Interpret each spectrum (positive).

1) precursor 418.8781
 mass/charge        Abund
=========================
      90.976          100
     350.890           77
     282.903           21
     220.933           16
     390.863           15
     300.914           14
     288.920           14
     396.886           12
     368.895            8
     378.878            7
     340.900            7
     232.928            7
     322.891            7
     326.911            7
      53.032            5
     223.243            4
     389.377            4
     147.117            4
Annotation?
Reads as inorganic or metal-containing ion. Estimated probability 0.80. RT = 3.3 min

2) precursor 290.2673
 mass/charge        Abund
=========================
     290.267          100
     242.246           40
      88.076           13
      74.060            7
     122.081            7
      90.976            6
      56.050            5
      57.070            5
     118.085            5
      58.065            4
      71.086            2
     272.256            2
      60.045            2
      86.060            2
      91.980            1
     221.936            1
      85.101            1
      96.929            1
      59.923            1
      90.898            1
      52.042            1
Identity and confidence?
[M+H]+ of C16H35NO3; a weak lead is N,N-bis(2-hydroxyethyl)dodecan-1-amine oxide, CCCCCCCCCCCC[N+]([O-])(CCO)CCO or something close to it. Estimated probability 0.55. RT = 3.4 min.
Ranked candidates for C16H35NO3 [M+H]+: N,N-bis(2-hydroxyethyl)dodecan-1-amine oxide, CCCCCCCCCCCC[N+]([O-])(CCO)CCO (55%) | something else (45%)
Peak assignments: 290.267 precursor | 272.256 C16H34NO2+ loss of H2O | 242.246 C15H32NO+ loss of CH4O2 | 122.081 C4H12NO3+ | 118.085 C5H12NO2+ | 88.076 C4H10NO+ | 86.060 C4H8NO+ | 74.060 C3H8NO+ | 71.086 C5H11+ | 60.045 C2H6NO+ | 58.065 C3H8N+ | 57.070 C4H9+ | 56.050 C3H6N+

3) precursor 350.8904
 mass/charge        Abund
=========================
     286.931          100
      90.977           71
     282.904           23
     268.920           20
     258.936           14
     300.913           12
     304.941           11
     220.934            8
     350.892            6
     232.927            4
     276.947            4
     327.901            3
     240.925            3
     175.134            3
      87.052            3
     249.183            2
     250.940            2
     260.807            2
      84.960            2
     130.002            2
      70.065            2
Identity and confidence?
Reads as inorganic or metal-containing ion. Estimated probability 0.80. RT = 3.3 min

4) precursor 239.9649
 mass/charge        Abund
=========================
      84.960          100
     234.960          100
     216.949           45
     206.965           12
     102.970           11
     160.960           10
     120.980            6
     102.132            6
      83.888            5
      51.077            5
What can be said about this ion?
Reads as inorganic or metal-containing ion. Estimated probability 0.80. RT = 3.4 min

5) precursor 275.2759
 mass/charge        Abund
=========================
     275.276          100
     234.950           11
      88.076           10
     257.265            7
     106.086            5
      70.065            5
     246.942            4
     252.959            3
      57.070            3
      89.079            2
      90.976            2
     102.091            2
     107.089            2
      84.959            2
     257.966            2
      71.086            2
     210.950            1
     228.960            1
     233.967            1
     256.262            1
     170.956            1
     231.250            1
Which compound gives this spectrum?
Mass differences fit H2O to 257.265. RT = 3.4 min

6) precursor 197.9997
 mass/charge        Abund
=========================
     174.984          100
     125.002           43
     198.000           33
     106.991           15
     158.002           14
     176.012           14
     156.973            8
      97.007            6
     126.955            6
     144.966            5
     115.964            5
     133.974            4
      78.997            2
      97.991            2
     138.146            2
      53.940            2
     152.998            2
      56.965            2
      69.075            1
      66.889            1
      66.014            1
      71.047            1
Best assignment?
Reads as inorganic or metal-containing ion. A better scan would help confirm this. Estimated probability 0.74. RT = 3.4 min

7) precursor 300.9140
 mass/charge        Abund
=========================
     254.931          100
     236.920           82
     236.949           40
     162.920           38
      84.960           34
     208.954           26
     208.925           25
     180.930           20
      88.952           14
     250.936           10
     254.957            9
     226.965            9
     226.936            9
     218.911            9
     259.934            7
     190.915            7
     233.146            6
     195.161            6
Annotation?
Reads as inorganic or metal-containing ion. Estimated probability 0.80. RT = 3.4 min

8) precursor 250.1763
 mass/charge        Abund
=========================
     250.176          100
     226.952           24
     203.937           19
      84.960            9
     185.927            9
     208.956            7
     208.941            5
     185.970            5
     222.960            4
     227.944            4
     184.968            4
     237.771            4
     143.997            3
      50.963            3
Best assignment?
Reads as inorganic or metal-containing ion. Estimated probability 0.80. RT = 3.2 min

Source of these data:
Source: Homo sapiens
Preparation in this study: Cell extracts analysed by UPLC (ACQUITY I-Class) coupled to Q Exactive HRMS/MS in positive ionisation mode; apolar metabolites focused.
Run details: treatment: erlotinib; material: cancer cell extract; method: positive mode LC-MS, Q Exactive
Project: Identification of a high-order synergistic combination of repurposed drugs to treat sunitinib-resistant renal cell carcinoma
